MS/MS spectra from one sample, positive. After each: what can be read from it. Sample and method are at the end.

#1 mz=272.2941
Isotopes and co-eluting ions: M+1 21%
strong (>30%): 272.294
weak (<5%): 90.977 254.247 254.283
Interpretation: Composition C17H38NO+; not identified further. A better scan would help confirm this. Eluted at 1.6 min. CE 25.

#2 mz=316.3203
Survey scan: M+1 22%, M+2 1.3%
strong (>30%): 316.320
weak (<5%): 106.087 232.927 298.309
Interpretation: Composition C19H42NO2+; not identified further. A better scan would help confirm this. Eluted at 1.6 min. CE 25.

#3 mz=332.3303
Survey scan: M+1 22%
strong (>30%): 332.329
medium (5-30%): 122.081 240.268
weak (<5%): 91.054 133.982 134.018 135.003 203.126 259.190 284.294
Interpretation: Low-mass fragments fit 122.081 C4H12NO3+, 91.054 C7H7+. Commonly read as 91.054 (benzyl or tropylium), though other structures fit. No confident formula. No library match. Eluted at 1.6 min. CE 25.

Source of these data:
Source: Homo sapiens
Instrument: ABI Sciex 6600 TripleTOF
Material: Cultured cells
Strain: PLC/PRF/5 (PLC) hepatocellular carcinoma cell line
Genotype: circLARP2 knockout
Sample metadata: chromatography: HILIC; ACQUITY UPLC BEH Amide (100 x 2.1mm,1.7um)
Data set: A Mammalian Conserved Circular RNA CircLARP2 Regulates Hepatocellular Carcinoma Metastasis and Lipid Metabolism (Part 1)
